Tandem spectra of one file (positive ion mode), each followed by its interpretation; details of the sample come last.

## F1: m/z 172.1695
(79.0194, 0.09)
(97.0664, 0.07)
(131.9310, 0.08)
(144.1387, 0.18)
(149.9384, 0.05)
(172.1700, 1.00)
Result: Ion C10H22NO+, likely [M+H]+ of C10H21NO; structure open. RT 287 s.

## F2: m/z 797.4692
(141.0179, 0.23) C6H5O4+
(159.0298, 0.09)
(161.1322, 0.07) C12H17+
(163.0594, 0.33) C6H11O5+
(177.0380, 0.13) C6H9O6+
(191.1805, 0.10)
(201.1645, 0.07) C15H21+
(203.1783, 0.21) C15H23+
(247.2117, 0.07)
(315.2737, 0.08)
(339.0895, 0.12) C12H19O11+
(423.3616, 0.74) C30H47O+
(424.3654, 0.27)
(441.3718, 1.00) C30H49O2+
(442.3760, 0.25)
(459.3867, 0.07)
(581.3880, 0.07) C29H57O11+
(599.4011, 0.14) C29H59O12+
(600.3947, 0.10)
(617.4006, 0.09) C36H57O8+
(635.4167, 0.15) C36H59O9+
(797.4702, 0.63) precursor
Result: Tentatively Soyasaponin III, CC1(C)CC(O)C2(C)CCC3(C)C(=CCC4C5(C)CCC(OC6OC(C(=O)O)C(O)C(O)C6OC6OC(CO)C(O)C(O)C6O)C(C)(CO)C5CCC43C)C2C1 or a related isomer (C42H68O14, [M+H]+). RT 289 s.
Possible structures for C42H68O14 [M+H]+ (probability): Soyasaponin III, CC1(C)CC(O)C2(C)CCC3(C)C(=CCC4C5(C)CCC(OC6OC(C(=O)O)C(O)C(O)C6OC6OC(CO)C(O)C(O)C6O)C(C)(CO)C5CCC43C)C2C1: 0.38 | CC1(C)CC2C3=CCC4C5(C)CCC(OC6OC(C(=O)O)C(O)C(O)C6OC6OC(CO)C(O)C(O)C6O)C(C)(CO)C5CCC4(C)C3(C)CCC2(C)CC1O: 0.13 | other: 0.49

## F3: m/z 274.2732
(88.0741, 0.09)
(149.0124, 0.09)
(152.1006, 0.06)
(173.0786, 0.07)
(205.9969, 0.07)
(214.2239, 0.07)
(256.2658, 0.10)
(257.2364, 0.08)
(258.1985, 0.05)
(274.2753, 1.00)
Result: Best ion formula, uncertain: C16H36NO2+. RT 290 s.

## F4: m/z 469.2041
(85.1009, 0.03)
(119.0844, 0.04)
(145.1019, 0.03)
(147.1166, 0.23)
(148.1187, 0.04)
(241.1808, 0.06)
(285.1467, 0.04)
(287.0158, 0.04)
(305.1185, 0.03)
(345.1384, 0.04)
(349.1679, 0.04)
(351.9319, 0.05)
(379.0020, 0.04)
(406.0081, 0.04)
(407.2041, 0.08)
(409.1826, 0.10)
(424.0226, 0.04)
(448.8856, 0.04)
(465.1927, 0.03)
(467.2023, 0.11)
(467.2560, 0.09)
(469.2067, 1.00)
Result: Best ion formula, uncertain: C21H34NaO10+. RT 291 s.

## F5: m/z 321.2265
(113.1339, 0.05)
(137.0568, 0.03)
(171.1377, 1.00) C10H19O2+ (*CCOC(=O)CCCCCCC)
(172.1409, 0.13)
(177.0337, 0.05)
(181.1176, 0.04)
(186.0883, 0.06)
(195.1194, 0.05)
(198.1590, 0.04)
(262.1296, 0.03)
(277.0176, 0.03)
(300.1537, 0.05)
(319.1847, 0.03)
Result: [M+H]+ of C16H32O6, probably 2-[2-[2-(2-hydroxyethoxy)ethoxy]ethoxy]ethyl octanoate, CCCCCCCC(=O)OCCOCCOCCOCCO. Class: Fatty Acyls. A better scan would help confirm this. RT 291 s.
Possible structures for C16H32O6 [M+H]+ (probability): 2-[2-[2-(2-hydroxyethoxy)ethoxy]ethoxy]ethyl octanoate, CCCCCCCC(=O)OCCOCCOCCOCCO: 0.74 | other: 0.26

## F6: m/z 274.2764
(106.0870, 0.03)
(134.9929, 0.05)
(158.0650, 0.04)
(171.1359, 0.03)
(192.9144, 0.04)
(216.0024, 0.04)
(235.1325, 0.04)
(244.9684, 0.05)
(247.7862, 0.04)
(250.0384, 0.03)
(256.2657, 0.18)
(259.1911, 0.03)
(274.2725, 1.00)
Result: Precursor loses H2O to 256.2657. Small ions: 106.0870 C4H12NO2+. RT 292 s.

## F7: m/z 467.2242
(131.0859, 0.05) C10H11+
(133.0849, 0.07) C6H13O3+
(145.1022, 0.05)
(147.1170, 0.28) C11H15+
(148.1171, 0.13)
(171.1382, 0.64) C10H19O2+
(172.1387, 0.08)
(204.1354, 0.05)
(208.1477, 0.05)
(225.0094, 0.05)
(277.1008, 0.05)
(287.1562, 0.10)
(312.0300, 0.05)
(347.1784, 0.09)
(387.0314, 0.05)
(407.2027, 0.13) C20H32NaO7+ loss of C2H4O2
(409.1877, 0.07)
(436.2481, 0.05)
(453.3092, 0.06)
(463.9366, 0.05)
(465.2122, 0.07)
(467.2247, 1.00) precursor
Result: Best ion formula, uncertain: C22H36NaO9+. A better scan would help confirm this. RT 294 s.

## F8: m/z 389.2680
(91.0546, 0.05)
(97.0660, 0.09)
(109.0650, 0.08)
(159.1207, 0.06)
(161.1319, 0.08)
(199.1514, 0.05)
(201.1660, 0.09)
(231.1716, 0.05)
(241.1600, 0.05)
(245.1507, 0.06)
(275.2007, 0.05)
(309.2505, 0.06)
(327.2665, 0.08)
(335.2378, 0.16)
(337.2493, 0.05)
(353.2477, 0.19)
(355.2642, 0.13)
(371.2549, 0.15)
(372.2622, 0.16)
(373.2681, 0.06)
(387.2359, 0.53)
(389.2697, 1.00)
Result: Ion formula C24H37O4+; adduct and structure open. RT 294 s.

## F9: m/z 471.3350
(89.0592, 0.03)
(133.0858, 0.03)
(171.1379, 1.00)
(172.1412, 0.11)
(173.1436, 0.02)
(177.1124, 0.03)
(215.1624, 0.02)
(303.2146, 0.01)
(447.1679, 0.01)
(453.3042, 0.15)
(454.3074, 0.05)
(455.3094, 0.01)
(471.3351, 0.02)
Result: Formula candidates: C27H43N4O3+ (62% of fragment height). RT 295 s.

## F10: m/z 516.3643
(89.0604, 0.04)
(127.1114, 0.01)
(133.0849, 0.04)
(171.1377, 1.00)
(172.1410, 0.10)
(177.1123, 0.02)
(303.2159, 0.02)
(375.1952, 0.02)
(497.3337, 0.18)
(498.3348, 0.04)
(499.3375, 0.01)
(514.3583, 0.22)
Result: Formula candidates: C26H50N3O7+ (55% of fragment height). RT 296 s.

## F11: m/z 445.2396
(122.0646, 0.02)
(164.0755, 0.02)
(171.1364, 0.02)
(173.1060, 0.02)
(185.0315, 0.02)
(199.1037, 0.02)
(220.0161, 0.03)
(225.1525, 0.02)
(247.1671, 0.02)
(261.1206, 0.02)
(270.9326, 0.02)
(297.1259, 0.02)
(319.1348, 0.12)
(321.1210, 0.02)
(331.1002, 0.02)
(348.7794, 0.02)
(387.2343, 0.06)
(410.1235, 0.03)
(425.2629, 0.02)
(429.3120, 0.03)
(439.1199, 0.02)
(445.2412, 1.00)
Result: Ion formula C20H38NaO9+; adduct and structure open. A better scan would help confirm this. RT 297 s.

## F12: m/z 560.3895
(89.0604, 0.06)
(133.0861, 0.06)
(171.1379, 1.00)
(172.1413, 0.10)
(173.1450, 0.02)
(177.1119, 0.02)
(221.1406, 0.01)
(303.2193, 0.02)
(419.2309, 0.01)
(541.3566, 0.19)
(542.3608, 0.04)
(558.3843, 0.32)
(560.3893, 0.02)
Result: Small ions: 133.0861 C6H13O3+, 89.0604 C4H9O2+. RT 298 s.

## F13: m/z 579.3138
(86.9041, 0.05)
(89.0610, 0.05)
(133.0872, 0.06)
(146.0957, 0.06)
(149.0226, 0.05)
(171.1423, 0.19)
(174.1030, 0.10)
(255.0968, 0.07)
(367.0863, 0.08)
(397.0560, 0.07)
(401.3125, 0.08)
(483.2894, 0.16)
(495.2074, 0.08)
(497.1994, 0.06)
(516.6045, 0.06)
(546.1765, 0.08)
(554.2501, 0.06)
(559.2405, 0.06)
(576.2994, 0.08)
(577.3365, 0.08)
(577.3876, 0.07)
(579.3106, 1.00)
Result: Best ion formula, uncertain: C29H48NaO10+. RT 298 s.

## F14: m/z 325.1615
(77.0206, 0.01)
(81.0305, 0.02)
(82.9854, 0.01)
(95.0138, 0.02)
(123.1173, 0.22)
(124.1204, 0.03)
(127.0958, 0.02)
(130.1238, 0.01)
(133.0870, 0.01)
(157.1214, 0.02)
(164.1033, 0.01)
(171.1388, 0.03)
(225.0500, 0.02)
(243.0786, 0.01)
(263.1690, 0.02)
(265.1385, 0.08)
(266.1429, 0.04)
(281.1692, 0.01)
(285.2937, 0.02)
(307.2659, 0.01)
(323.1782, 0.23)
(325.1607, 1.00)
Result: Best ion formula, uncertain: C15H26NaO6+. A better scan would help confirm this. RT 299 s.

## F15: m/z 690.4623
(81.9265, 0.01)
(89.0599, 0.09) C4H9O2+
(131.0780, 0.02)
(133.0875, 0.06)
(171.1377, 1.00) C10H19O2+
(172.1405, 0.11)
(173.1427, 0.02)
(177.1121, 0.01)
(215.1689, 0.02)
(239.1464, 0.01)
(303.2185, 0.02)
(309.2080, 0.01)
(355.2685, 0.01)
(507.2934, 0.01)
(525.2876, 0.01)
(536.8143, 0.01)
(551.3027, 0.03)
(629.4211, 0.01)
(673.4476, 0.10)
(674.4587, 0.03)
(675.4471, 0.01)
(690.4623, 0.60) precursor
Result: Best ion formula, uncertain: C32H68NO14+. A better scan would help confirm this. RT 300 s.
Possible structures for C32H64O14 [M+NH4]+ (probability): CCCCC(CC)C(=O)OCCOCCOCCOCCOCCOCCOCCOCCOCCOCCOOCCCCO: 0.13 | CCCCCCCC(=O)OCCOCCOCCOCCOCCOCCOCCOCCOCCOCCOCCOCCO: 0.07 | CCCCC(CC)C(=O)OCCOCCOCCOCCOCCOCCOCCOCCOCCOCCOCCOCCO: 0.03 | other: 0.77

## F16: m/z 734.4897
(89.0603, 0.06) C4H9O2+ (*CCOCCO)
(117.0836, 0.01)
(127.1082, 0.02)
(133.0847, 0.12) C6H13O3+ (*CCOCCOCCO)
(169.0155, 0.01)
(171.0446, 0.02)
(171.1373, 1.00) C10H19O2+ (*CCOC(=O)CCCCCCC)
(172.1424, 0.12)
(177.1073, 0.01)
(303.2185, 0.02)
(410.9977, 0.01)
(482.7287, 0.01)
(581.7797, 0.01)
(595.3281, 0.03)
(648.8157, 0.01)
(678.8972, 0.01)
(686.3683, 0.01)
(688.5222, 0.01)
(690.5107, 0.01)
(717.4614, 0.09) C34H69O15+ loss of NH3
(718.4650, 0.05)
(734.4916, 0.83) precursor
Result: [M+NH4]+ of C34H68O15, probably CCCCCCCC(=O)OCCOCCOCCOCCOCCOCCOCCOCCOCCOCCOCCOCCOCCO. Class: Fatty Acyls. RT 301 s.
Possible structures for C34H68O15 [M+NH4]+ (probability): CCCCCCCC(=O)OCCOCCOCCOCCOCCOCCOCCOCCOCCOCCOCCOCCOCCO: 0.73 | CCCCC(CC)C(=O)OCCOCCOCCOCCOCCOCCOCCOCCOCCOCCOCCOCCOCCO: 0.04 | other: 0.23

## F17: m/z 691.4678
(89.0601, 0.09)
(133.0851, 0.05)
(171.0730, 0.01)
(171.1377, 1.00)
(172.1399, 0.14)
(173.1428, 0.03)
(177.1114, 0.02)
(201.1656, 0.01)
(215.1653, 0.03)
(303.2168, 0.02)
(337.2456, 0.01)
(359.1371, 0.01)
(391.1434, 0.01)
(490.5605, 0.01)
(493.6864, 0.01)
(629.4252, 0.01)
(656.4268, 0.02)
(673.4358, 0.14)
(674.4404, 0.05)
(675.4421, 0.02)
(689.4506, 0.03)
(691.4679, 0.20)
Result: [M+NH4]+ of C32H64O14, probably CCCCCCCC(=O)OCCOCCOCCOCCOCCOCCOCCOCCOCCOCCOCCOCCO. Class: Fatty Acyls. The selected precursor is its M+1 isotope peak. RT 301 s.

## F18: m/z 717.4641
(87.0444, 0.02)
(89.0600, 0.08) C4H9O2+ (*CCOCCO)
(131.0674, 0.03)
(133.0861, 0.10) C6H13O3+ (*CCOCCOCCO)
(135.0800, 0.02)
(171.1372, 1.00) C10H19O2+ (*CCOC(=O)CCCCCCC)
(172.1434, 0.16)
(177.1093, 0.04)
(215.1636, 0.03)
(221.1411, 0.03)
(259.1877, 0.02)
(293.2279, 0.02)
(303.2170, 0.03)
(309.1856, 0.02)
(310.1941, 0.02)
(391.1506, 0.02)
(573.3613, 0.02)
(666.8486, 0.02)
(669.0007, 0.02)
(673.4238, 0.03)
(674.4255, 0.02)
(717.4637, 0.12) precursor
Result: [M+H]+ of C34H68O15, probably CCCCCCCC(=O)OCCOCCOCCOCCOCCOCCOCCOCCOCCOCCOCCOCCOCCO. Class: Fatty Acyls. RT 302 s.
Possible structures for C34H68O15 [M+H]+ (probability): CCCCCCCC(=O)OCCOCCOCCOCCOCCOCCOCCOCCOCCOCCOCCOCCOCCO: 0.72 | other: 0.28

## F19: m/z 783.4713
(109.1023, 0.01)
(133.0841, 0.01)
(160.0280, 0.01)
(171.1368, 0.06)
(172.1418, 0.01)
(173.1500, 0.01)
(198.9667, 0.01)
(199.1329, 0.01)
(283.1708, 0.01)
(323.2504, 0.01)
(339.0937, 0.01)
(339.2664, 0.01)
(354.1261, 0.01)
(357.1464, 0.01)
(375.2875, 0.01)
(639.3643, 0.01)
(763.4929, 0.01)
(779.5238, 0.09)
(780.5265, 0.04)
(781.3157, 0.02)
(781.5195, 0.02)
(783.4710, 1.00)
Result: Best ion formula, uncertain: C36H72NaO16+. A better scan would help confirm this. RT 302 s.

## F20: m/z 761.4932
(89.0613, 0.07)
(127.1120, 0.04)
(133.0853, 0.12) C6H13O3+
(171.1067, 0.04)
(171.1377, 1.00) C10H19O2+
(172.1410, 0.08)
(173.1395, 0.03)
(177.1158, 0.03)
(200.1291, 0.03)
(215.1558, 0.02)
(221.1432, 0.03)
(273.0475, 0.02)
(303.2143, 0.07) C16H31O5+
(327.1990, 0.03)
(347.2455, 0.03)
(365.2504, 0.03)
(441.2922, 0.02)
(449.0152, 0.04)
(523.2638, 0.02)
(556.1378, 0.02)
(724.2820, 0.03)
(761.4862, 0.19) precursor
Result: Best ion formula, uncertain: C36H73O16+. A better scan would help confirm this. RT 302 s.
Possible structures for C36H72O16 [M+H]+ (probability): CCCCC(CC)C(=O)OCCOCCOCCOCCOCCOCCOCCOCCOCCOCCOCCOCCOCCOCCO: 0.11 | CCCCCCCC(=O)OCCOCCOCCOCCOCCOCCOCCOCCOCCOCCOCCOCCOCCOCCO: 0.05 | other: 0.84

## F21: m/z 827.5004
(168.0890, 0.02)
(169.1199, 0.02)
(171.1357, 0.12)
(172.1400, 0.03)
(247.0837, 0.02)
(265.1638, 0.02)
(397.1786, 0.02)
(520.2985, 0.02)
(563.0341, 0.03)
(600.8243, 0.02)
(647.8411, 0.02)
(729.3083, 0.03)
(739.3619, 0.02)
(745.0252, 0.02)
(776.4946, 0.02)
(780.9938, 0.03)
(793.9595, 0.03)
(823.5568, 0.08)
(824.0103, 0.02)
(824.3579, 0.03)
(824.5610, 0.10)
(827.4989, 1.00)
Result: Best ion formula, uncertain: C38H76NaO17+. This ion alone may not settle the call. RT 303 s.

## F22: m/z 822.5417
(89.0600, 0.11) C4H9O2+
(127.1083, 0.04)
(133.0863, 0.09) C6H13O3+
(170.1014, 0.04)
(171.1382, 1.00) C10H19O2+
(172.1422, 0.22)
(177.1166, 0.09)
(197.0955, 0.04) C14H13O+
(317.1769, 0.05)
(391.2185, 0.03)
(403.1405, 0.04)
(437.9633, 0.03)
(497.0515, 0.04)
(653.1049, 0.04)
(671.0514, 0.04)
(705.3286, 0.04)
(777.4199, 0.03)
(778.2827, 0.04)
(804.7230, 0.04)
(806.5223, 0.06)
(819.4459, 0.05)
(822.5443, 0.80) precursor
Result: Tentatively CCCCCCCC(=O)OCCOCCOCCOCCOCCOCCOCCOCCOCCOCCOCCOCCOCCOCCOCCO (C38H76O17, [M+NH4]+). Class: Fatty Acyls. A better scan would help confirm this. RT 303 s.
Possible structures for C38H76O17 [M+NH4]+ (probability): CCCCCCCC(=O)OCCOCCOCCOCCOCCOCCOCCOCCOCCOCCOCCOCCOCCOCCOCCO: 0.69 | CCCCC(CC)C(=O)OCCOCCOCCOCCOCCOCCOCCOCCOCCOCCOCCOCCOCCOCCOCCO: 0.03 | other: 0.28

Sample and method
Source: Homo sapiens
Instrument: maXis
Study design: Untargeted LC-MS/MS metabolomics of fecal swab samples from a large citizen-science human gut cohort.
Material: feces
Extract: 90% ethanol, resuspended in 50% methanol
Clinical group: unhealthy (not otherwise specified)
Project: AmericanGut3K dataset
